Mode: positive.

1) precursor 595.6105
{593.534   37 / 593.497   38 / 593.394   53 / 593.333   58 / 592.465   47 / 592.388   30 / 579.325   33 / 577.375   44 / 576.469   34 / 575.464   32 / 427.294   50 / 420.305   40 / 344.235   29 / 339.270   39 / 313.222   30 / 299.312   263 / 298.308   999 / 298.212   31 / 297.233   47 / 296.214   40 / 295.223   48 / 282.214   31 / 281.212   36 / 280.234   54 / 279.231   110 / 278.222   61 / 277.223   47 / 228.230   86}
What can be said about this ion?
Tentative composition C38H79N2O2+. This ion alone may not settle the call. Retention time: 7.7 min.
Fragment ions: m/z 298.308 C19H40NO+ | m/z 279.231 C18H31O2+ | m/z 228.230 C14H30NO+

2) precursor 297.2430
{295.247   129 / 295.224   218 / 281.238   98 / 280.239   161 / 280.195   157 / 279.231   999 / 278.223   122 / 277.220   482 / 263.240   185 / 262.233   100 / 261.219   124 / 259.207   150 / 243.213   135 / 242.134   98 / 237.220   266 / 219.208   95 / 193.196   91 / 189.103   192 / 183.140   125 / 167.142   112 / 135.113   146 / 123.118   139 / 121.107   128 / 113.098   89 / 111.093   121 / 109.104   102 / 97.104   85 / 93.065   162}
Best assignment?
Tentative composition C18H33O3+. Retention time: 6.9 min.

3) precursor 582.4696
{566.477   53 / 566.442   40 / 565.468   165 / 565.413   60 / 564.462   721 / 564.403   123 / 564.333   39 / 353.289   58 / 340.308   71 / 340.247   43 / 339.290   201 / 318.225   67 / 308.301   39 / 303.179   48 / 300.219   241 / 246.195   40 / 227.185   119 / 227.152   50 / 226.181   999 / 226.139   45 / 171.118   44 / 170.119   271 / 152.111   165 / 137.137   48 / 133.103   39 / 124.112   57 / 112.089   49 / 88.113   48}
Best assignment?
Tentative composition C34H64NO6+. Retention time: 8.2 min.
Fragment ions: m/z 566.442 C33H60NO6+ (CH4 lost) | m/z 564.462 C34H62NO5+ (H2O lost) | m/z 340.247 C19H34NO4+ | m/z 339.290 C21H39O3+ | m/z 303.179 C15H27O6+ | m/z 300.219 C16H30NO4+ | m/z 226.181 C13H24NO2+ | m/z 171.118 C13H15+ | m/z 170.119 C9H16NO2+ | m/z 124.112 C8H14N+ | m/z 88.113 C5H14N+

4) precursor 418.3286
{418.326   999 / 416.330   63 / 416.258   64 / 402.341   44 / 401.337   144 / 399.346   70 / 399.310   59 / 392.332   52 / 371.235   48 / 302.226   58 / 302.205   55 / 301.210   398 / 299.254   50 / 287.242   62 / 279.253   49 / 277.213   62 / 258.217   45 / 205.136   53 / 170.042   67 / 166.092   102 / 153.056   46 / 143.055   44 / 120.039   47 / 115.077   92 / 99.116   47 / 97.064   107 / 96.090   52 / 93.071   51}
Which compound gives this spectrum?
Tentative composition C24H45NNaO3+. This ion alone may not settle the call. Retention time: 7.8 min.

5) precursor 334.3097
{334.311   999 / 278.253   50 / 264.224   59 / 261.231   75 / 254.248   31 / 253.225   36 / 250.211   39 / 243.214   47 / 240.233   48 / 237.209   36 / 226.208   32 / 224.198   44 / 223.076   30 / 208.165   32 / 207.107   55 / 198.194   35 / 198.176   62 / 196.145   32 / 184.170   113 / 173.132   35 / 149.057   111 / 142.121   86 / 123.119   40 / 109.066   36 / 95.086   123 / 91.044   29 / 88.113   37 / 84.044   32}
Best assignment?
Low-mass fragments fit 123.119 C9H15+, 109.066 C7H9O+, 95.086 C7H11+, 88.113 C5H14N+. Retention time: 6.4 min.

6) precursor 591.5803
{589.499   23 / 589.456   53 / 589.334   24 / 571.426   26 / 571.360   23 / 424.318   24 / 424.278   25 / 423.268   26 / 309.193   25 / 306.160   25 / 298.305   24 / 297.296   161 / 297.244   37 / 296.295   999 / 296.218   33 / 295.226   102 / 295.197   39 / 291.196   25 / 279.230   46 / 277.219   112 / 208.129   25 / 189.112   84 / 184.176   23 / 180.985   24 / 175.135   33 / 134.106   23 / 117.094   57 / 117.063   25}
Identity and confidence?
The ion at 296.295 would be the monomer if this is a proton-bound dimer. Ranked ion formulas (unconfirmed): C38H75N2O2+ (score 0.28, explains 51%). Retention time: 7.5 min.

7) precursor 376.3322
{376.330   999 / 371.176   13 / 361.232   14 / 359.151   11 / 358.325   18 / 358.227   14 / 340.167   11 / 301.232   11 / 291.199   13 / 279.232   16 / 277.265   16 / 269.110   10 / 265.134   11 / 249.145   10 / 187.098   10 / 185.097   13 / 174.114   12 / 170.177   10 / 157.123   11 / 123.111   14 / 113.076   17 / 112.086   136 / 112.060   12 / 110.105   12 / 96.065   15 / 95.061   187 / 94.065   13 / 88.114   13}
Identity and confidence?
Likely histamine-C18:1, CCCCCCCCC=CCCCCCCCC(=O)NCCc1ncc[nH]1 or a close isomer (C23H41N3O, [M+H]+). Class: Fatty Acyls. Retention time: 6.0 min.
Possible structures for C23H41N3O [M+H]+ (probability): histamine-C18:1, CCCCCCCCC=CCCCCCCCC(=O)NCCc1ncc[nH]1, p=21% | none of these, p=79%
Fragment ions: m/z 376.330 C23H42N3O+ precursor | m/z 358.325 C23H40N3+ (H2O lost) | m/z 277.265 C18H33N2+ (C5H9NO lost) | m/z 185.097 C13H13O+ | m/z 112.086 C5H10N3+ | m/z 95.061 C5H7N2+ | m/z 94.065 C6H8N+ | m/z 88.114 C5H14N+

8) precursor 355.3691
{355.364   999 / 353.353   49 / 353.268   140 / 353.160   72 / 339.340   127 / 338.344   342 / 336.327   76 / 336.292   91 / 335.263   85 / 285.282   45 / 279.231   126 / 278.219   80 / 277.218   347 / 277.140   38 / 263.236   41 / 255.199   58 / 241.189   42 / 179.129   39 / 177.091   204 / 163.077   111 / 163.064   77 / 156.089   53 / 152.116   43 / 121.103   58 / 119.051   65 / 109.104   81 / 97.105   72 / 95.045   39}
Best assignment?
Losses from the precursor: NH3 to 338.344. Low-mass fragments fit 121.103 C9H13+. Retention time: 6.4 min.

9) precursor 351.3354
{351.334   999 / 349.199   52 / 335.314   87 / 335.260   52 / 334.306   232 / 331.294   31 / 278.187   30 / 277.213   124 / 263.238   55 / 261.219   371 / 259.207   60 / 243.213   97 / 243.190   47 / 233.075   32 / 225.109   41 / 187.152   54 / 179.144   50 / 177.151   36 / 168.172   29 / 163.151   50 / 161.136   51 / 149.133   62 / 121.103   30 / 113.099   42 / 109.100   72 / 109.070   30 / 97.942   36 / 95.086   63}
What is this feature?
Ion formula C22H43N2O+; adduct and structure open. This scan alone may not settle the call. Retention time: 5.7 min.

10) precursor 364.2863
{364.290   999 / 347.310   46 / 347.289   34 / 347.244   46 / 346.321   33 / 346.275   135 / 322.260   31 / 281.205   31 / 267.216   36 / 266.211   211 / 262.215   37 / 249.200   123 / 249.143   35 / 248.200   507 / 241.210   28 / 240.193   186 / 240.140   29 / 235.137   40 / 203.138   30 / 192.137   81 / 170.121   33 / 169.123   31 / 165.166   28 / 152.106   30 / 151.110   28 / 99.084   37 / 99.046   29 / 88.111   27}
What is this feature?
Losses from the precursor: H2O to 346.275. Low-mass fragments fit 165.166 C12H21+, 99.046 C5H7O2+, 88.111 C5H14N+. Retention time: 6.9 min.

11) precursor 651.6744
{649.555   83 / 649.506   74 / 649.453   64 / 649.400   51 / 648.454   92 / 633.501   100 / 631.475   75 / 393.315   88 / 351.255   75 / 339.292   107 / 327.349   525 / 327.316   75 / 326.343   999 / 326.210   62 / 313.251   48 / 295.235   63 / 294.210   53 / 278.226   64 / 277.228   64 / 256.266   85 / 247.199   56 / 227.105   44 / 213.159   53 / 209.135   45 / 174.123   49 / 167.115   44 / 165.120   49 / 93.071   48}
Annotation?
The ion at 326.343 would be the monomer if this is a proton-bound dimer. Ranked ion formulas (unconfirmed): C42H87N2O2+ (score 0.15, explains 66%). Retention time: 8.2 min.

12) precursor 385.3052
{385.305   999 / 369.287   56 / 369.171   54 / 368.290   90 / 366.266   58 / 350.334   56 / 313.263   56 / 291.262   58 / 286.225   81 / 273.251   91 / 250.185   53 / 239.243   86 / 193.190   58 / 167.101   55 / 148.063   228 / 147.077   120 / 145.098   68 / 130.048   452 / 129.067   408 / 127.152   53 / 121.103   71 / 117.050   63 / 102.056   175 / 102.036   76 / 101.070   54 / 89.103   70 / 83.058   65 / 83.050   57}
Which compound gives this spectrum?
[M+H]+ of C21H40N2O4; a weak lead is Gln-C16:0, CCCCCCCCCCCCCCCC(=O)NC(CCC(N)=O)C(=O)O or something close to it. Class: Carboxylic acids and derivatives. Retention time: 6.2 min.
Possible structures for C21H40N2O4 [M+H]+ (probability): Gln-C16:0, CCCCCCCCCCCCCCCC(=O)NC(CCC(N)=O)C(=O)O, p=21% | 5-amino-4-(hexadecanoylamino)-5-oxopentanoic acid, CCCCCCCCCCCCCCCC(=O)NC(CCC(=O)O)C(N)=O, p=6% | butan-2-yl (2S)-5-amino-2-(dodecanoylamino)-5-oxopentanoate, CCCCCCCCCCCC(=O)NC(CCC(N)=O)C(=O)OC(C)CC, p=4% | none of these, p=69%
Fragment ions: m/z 385.305 C21H41N2O4+ precursor | m/z 313.263 C21H33N2+ (H8O4 lost) | m/z 291.262 C15H35N2O3+ (C6H6O lost) | m/z 273.251 C15H33N2O2+ | m/z 147.077 C5H11N2O3+ | m/z 145.098 C6H13N2O2+ | m/z 130.048 C5H8NO3+ | m/z 129.067 C5H9N2O2+ | m/z 121.103 C9H13+ | m/z 102.056 C4H8NO2+ | m/z 101.070 C4H9N2O+ | m/z 83.050 C5H7O+

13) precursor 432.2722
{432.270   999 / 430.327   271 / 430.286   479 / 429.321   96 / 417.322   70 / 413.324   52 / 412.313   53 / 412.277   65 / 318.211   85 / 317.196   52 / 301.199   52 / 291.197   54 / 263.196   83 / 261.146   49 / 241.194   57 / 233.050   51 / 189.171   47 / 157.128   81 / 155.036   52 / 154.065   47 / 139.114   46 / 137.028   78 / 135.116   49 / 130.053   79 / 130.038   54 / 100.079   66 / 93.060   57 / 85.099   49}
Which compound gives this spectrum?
Ion formula C23H39NNaO5+; adduct and structure open. This ion alone may not settle the call. Retention time: 6.3 min.

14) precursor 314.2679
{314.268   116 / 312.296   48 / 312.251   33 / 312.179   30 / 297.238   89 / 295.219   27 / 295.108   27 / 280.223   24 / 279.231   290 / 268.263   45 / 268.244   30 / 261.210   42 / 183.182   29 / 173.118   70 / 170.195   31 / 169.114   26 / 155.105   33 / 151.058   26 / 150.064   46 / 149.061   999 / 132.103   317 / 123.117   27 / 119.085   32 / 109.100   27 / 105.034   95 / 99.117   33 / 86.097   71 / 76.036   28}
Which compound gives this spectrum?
Ion formula C18H36NO3+; adduct and structure open. Retention time: 6.4 min.

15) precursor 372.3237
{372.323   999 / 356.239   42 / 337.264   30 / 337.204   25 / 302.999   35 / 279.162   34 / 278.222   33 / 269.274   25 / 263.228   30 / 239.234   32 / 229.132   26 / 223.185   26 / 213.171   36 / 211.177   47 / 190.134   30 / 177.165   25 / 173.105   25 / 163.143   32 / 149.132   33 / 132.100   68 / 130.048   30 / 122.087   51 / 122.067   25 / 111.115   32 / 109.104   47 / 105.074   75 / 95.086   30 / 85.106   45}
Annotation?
Tentative composition C23H43NNaO+. This ion alone may not settle the call. Retention time: 7.9 min.

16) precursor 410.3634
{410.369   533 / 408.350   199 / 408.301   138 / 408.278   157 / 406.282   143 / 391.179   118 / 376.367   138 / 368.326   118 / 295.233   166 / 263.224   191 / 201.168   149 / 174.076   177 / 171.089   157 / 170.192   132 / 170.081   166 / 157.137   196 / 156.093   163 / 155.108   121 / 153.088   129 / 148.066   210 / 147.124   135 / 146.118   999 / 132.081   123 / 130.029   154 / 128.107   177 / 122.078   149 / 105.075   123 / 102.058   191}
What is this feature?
Low-mass fragments fit 170.192 C11H24N+, 132.081 C9H10N+. Ranked ion formulas (unconfirmed): C25H48NO3+ (score 0.35, explains 49%). Retention time: 8.1 min.

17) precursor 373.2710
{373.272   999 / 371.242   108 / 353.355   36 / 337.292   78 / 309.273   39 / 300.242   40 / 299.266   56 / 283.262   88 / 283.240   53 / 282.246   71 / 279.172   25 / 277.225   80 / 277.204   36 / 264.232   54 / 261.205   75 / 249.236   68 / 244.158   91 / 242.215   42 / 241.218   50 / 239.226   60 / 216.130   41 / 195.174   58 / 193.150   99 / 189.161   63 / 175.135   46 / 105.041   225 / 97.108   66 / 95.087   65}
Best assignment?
Ion formula C22H38NaO3+; adduct and structure open. This ion alone may not settle the call. Retention time: 7.9 min.

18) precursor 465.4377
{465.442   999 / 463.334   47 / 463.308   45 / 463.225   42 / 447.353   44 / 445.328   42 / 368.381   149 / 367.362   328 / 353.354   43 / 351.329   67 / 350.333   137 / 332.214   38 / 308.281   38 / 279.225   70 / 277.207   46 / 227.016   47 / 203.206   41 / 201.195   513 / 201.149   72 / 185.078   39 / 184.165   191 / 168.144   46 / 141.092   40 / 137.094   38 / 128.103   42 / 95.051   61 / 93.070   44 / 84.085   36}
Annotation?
Low-mass fragments fit 95.051 C6H7O+. Retention time: 8.0 min.

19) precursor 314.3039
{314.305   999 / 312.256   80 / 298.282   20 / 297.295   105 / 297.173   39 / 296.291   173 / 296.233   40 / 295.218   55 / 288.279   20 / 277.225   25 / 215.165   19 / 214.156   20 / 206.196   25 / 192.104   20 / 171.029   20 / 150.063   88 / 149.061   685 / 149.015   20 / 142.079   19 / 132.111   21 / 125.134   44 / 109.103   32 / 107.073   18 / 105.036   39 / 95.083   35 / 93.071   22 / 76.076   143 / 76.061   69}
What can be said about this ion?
Likely formula C19H39NO2 ([M+H]+, ion C19H40NO2+). Retention time: 7.0 min.

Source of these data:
Organism: Homo sapiens
Acquired on: maXis
Study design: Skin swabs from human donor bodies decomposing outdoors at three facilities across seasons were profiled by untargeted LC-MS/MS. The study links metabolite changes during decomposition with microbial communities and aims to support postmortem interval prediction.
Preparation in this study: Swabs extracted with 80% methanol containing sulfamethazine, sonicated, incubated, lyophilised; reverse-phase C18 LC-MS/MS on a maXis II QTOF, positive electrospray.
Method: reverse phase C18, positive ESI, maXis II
Extract: 80% methanol
Material: skin swab
Clinical group: deceased
Treatment: decomposition of donor body outdoors
Title: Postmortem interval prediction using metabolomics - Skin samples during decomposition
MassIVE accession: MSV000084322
